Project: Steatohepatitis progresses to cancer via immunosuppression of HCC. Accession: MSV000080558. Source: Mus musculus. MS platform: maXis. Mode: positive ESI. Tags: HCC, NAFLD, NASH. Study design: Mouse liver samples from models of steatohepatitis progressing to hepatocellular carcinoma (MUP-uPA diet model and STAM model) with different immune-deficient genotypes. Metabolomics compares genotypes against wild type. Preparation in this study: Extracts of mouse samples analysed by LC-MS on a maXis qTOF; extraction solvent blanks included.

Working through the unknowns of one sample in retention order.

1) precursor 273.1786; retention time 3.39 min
DOMINANT, > 50 %	168.1378 [C10H18NO+] 237.1571 [C13H21N2O2+ loss of 2 H2O] 255.1690 [C13H23N2O3+ loss of H2O] 273.1804 [C13H25N2O4+ precursor]
MAJOR, 15–50 %	86.0969 [C5H12N+] 132.0982 169.1407 186.1449 238.1655 [C13H22N2O2+•] 249.1196 255.1249
MINOR, 4–15 %	116.0706 [C5H10NO2+] 133.0795 133.1004 174.1053 194.1521 [C12H20NO+ loss of CH5NO3] 202.0837 213.1616 223.1090 226.1536 229.0826 264.1870
ID: Best ion formula, uncertain: C13H25N2O4+. A better scan would help confirm this. Confidence 0.74.

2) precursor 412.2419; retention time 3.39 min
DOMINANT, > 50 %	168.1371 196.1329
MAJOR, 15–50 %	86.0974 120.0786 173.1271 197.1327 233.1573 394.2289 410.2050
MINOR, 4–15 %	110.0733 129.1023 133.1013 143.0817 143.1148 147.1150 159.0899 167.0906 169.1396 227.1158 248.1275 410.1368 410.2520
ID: Fragments with one fitting formula: 133.1013 C10H13+, 129.1023 C6H13N2O+. Candidate ion formulas, none certain: C20H34N3O6+ (score 0.42, explains 66%). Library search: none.

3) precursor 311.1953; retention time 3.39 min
DOMINANT, > 50 %	168.1370 [C10H18NO+] 196.1316 [C11H18NO2+]
MAJOR, 15–50 %	86.0958 [C5H12N+] 116.0683 291.1878 293.2100 294.2126 309.2002 311.1924 [C16H27N2O4+ precursor]
MINOR, 4–15 %	81.0699 [C6H9+] 83.0812 93.0716 95.0839 [C7H11+] 99.0800 [C6H11O+] 107.0843 [C8H11+] 130.0671 137.0963 [C9H13O+] 175.1137 176.0767 235.1774 275.2037 276.2016
ID: C16H27N2O4+; most likely C16H26N2O4 as [M+H]+. No structure assigned. Confidence 0.83.

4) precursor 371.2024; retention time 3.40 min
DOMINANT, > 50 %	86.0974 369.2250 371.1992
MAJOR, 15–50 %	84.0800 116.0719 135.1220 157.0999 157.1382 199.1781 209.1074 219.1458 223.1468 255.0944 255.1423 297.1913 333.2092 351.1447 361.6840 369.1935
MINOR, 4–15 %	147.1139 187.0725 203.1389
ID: Fragments with one fitting formula: 157.0999 C12H13+, 84.0800 C5H10N+. Often a marker: 84.0800 (lysine or pipecolate immonium); isomers are possible. No confident formula. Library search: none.

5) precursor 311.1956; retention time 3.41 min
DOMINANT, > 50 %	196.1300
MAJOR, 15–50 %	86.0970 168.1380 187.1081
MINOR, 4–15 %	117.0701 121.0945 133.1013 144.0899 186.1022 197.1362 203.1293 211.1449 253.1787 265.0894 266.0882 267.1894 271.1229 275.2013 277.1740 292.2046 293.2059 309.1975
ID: Best ion formula, uncertain: C16H27N2O4+. Some main peaks are unassigned, so the spectrum may be mixed.

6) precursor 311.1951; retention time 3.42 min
DOMINANT, > 50 %	196.1336 [C11H18NO2+]
MAJOR, 15–50 %	168.1373 [C10H18NO+] 197.1331
MINOR, 4–15 %	81.0707 86.0958 [C5H12N+] 107.0864 110.0721 130.0657 131.0865 132.1023 [C6H14NO2+] 145.1006 [C11H13+] 147.1191 149.9197 169.1430 171.1196 187.1106 [C13H15O+] 189.1232 [C8H17N2O3+] 198.1389 213.1292 267.1386 291.1934 293.2058
ID: C16H27N2O4+; most likely C16H26N2O4 as [M+H]+. No structure assigned. Class: Carboxylic acids and derivatives. Confidence 0.75.
Ranked candidates for C16H26N2O4 [M+H]+: CC(C)(C)CC(=O)N1CCCC1C(=O)N1CCC(C(=O)O)C1: 13%; CCCCCC(=O)N1CCCC1C(=O)N1CCCC1C(=O)O (in silico): 6%; none of these: 81%

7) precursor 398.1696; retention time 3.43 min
DOMINANT, > 50 %	213.1211 [C10H17N2O3+] 227.1164 [C14H15N2O+] 398.1700 [C21H24N3O5+ precursor]
MAJOR, 15–50 %	86.0969 [C5H12N+] 120.0801 [C8H10N+] 143.1191 229.1565 255.1107 [C15H15N2O2+] 283.1103 [C19H13N3+•]
MINOR, 4–15 %	110.0723 116.0703 [C5H10NO2+] 130.0636 [C9H8N+] 130.0986 158.0895 171.1111 [C8H15N2O2+] 185.1296 214.1259 255.1474 [C16H19N2O+] 256.1160 343.8720 396.1604 396.2148
ID: C21H24N3O5+; most likely C21H23N3O5 as [M+H]+. No structure assigned. A better scan would help confirm this. Confidence 0.79.
Ranked candidates for C21H23N3O5 [M+H]+: O=C(Cc1c[nH]c2ccccc12)C(=O)N1CCCC1C(=O)N1CCCC1C(=O)O (in silico): 15%; none of these: 85%

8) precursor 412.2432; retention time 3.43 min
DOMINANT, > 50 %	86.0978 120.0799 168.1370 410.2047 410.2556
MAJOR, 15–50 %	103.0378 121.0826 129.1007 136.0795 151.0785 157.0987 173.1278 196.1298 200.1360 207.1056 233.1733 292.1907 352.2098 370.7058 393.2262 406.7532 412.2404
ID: Fragments with one fitting formula: 120.0799 C8H10N+, 103.0378 C4H7O3+. Often a marker: 120.0799 (phenylalanine immonium); isomers are possible. No confident formula. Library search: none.

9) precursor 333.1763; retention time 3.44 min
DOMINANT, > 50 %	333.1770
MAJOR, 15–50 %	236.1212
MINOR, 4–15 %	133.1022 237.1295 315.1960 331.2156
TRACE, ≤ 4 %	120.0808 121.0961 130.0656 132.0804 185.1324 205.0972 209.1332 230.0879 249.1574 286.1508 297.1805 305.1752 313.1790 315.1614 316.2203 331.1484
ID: Best ion formula, uncertain: C16H26N2NaO4+. A better scan would help confirm this.

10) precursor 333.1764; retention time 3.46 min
DOMINANT, > 50 %	333.1758 [C16H26N2NaO4+ precursor]
MAJOR, 15–50 %	236.1239 [C11H19NNaO3+ loss of C5H7NO]
MINOR, 4–15 %	218.1142 [C11H17NNaO2+] 315.1897 331.1847
TRACE, ≤ 4 %	84.0820 130.0670 143.0834 144.0819 148.0826 157.1162 175.1079 205.0931 [C9H14N2NaO2+] 215.1483 225.1301 237.1285 237.1714 289.1795 297.1772 317.2036 331.1341 331.2167
ID: Best ion formula, uncertain: C16H26N2NaO4+. Confidence 0.61.

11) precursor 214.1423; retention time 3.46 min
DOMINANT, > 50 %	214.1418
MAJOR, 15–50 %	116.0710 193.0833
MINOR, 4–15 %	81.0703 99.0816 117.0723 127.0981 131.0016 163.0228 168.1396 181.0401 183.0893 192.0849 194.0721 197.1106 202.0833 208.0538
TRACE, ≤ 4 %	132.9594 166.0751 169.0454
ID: C11H20NO3+; most likely C11H19NO3 as [M+H]+. No structure assigned.

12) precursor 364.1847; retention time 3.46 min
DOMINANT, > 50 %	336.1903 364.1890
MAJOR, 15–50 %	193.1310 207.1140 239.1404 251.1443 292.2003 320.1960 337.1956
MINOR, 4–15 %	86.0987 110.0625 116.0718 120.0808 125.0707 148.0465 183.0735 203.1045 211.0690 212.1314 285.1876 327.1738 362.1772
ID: Precursor loses CO to 336.1903, CO2 to 320.1960. Fragments with one fitting formula: 120.0808 C8H10N+. No confident formula. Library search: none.

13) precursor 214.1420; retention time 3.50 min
DOMINANT, > 50 %	116.0704 [C5H10NO2+ loss of C6H10O] 214.1417 [C11H20NO3+ precursor]
MAJOR, 15–50 %	99.0811 [C6H11O+] 168.1372 [C10H18NO+ loss of CH2O2]
MINOR, 4–15 %	81.0718 91.0557 115.0906 117.0733 155.1041 173.0672 179.0959 192.0957 193.0883 196.1303 202.1082 204.0980 212.0849
TRACE, ≤ 4 %	84.9596 116.1427 121.0967 155.9722 187.1107
ID: C11H20NO3+; most likely C11H19NO3 as [M+H]+. No structure assigned. Class: Carboxylic acids and derivatives. A better scan would help confirm this. Confidence 0.89.

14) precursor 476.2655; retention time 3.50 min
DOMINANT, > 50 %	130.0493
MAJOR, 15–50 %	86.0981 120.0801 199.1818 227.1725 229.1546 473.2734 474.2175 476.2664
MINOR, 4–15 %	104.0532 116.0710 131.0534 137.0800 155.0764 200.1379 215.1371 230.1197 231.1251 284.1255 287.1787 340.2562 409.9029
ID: Fragments with one fitting formula: 130.0493 C5H8NO3+, 120.0801 C8H10N+, 116.0710 C5H10NO2+. Often a marker: 120.0801 (phenylalanine immonium); isomers are possible. No confident formula. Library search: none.

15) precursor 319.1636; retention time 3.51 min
DOMINANT, > 50 %	148.0752 [C9H10NO+] 166.0844 [C9H12NO2+] 194.0797 [C10H12NO3+]
MAJOR, 15–50 %	301.1549 [C17H21N2O3+ loss of H2O] 319.1620 [C17H23N2O4+ precursor]
MINOR, 4–15 %	134.0577 149.0781 150.0582 171.1131 [C8H15N2O2+] 176.0706 [C10H10NO2+] 195.0930 221.1539 [C14H21O2+ loss of C3H2N2O2] 226.1423 [C12H20NO3+ loss of C5H3NO] 259.1437 [C15H19N2O2+ loss of C2H4O2] 273.1523 287.1606 291.1686 [C16H23N2O3+ loss of CO] 299.1347 299.2009 300.1857 302.1483 317.1425
ID: C17H23N2O4+; most likely C17H22N2O4 as [M+H]+. No structure assigned. Confidence 0.83.

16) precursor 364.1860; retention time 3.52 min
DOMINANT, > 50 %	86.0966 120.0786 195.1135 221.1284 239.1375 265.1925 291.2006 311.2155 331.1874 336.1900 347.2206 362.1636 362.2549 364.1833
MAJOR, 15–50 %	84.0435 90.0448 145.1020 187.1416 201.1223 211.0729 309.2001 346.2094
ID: Best ion formula, uncertain: C18H26N3O5+. A better scan would help confirm this.

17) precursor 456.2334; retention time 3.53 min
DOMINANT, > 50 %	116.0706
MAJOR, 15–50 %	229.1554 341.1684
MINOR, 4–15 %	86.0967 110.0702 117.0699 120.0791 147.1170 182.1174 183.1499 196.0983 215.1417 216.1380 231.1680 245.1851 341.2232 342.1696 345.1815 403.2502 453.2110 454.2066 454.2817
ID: Fragments with one fitting formula: 147.1170 C11H15+, 117.0699 C9H9+, 116.0706 C5H10NO2+, 110.0702 C5H8N3+, 86.0967 C5H12N+. No confident formula. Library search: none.

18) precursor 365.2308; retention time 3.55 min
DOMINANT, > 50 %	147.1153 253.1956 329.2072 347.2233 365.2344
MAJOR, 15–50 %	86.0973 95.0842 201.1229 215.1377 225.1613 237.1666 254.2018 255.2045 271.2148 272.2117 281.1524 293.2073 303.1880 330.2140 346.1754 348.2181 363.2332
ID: No confident formula. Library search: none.

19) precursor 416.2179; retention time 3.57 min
DOMINANT, > 50 %	154.0856 [C8H12NO2+] 301.1526 [C17H21N2O3+]
MAJOR, 15–50 %	86.0977 116.0719 126.0902 [C7H12NO+] 416.2192 [C22H30N3O5+ precursor]
MINOR, 4–15 %	84.0840 87.0998 120.0785 129.1006 [C6H13N2O+] 136.0851 [C7H10N3+] 145.0984 157.0768 171.1097 273.1588 [C16H21N2O2+] 274.1613 284.1949 [C14H26N3O3+] 302.1589 400.2201 401.1945 414.2540 414.3234
ID: C22H30N3O5+; most likely C22H29N3O5 as [M+H]+. No structure assigned. A better scan would help confirm this. Confidence 0.71.

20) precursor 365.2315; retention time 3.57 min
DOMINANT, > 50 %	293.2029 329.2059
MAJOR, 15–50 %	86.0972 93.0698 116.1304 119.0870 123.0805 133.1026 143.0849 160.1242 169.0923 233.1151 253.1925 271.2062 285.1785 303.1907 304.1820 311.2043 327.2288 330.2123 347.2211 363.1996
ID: Precursor loses H2O to 347.2211. Fragments with one fitting formula: 143.0849 C11H11+, 123.0805 C8H11O+, 93.0698 C7H9+, 86.0972 C5H12N+. Often a marker: 86.0972 (leucine or isoleucine immonium); isomers are possible. No confident formula. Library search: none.

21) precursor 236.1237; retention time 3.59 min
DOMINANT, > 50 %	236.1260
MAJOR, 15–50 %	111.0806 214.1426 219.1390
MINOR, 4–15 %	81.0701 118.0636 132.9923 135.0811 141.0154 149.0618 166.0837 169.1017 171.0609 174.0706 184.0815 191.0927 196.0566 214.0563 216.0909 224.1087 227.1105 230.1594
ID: Best ion formula, uncertain: C11H19NNaO3+. Another ion of the same compound would help confirm this.

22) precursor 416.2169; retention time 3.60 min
DOMINANT, > 50 %	154.0850 [C8H12NO2+] 301.1552
MAJOR, 15–50 %	116.0721 126.0902 [C7H12NO+] 416.2199 [C22H30N3O5+ precursor]
MINOR, 4–15 %	86.0967 [C5H12N+] 117.0730 118.0834 155.0858 207.1115 [C11H15N2O2+] 245.1839 [C12H25N2O3+] 263.1374 [C14H19N2O3+] 273.1566 [C16H21N2O2+] 301.1063 [C17H17O5+] 302.1555 317.2047 398.1567 401.2341 414.1896 414.2487
TRACE, ≤ 4 %	284.1954 413.7257
ID: Best ion formula, uncertain: C22H30N3O5+. Confidence 0.57.
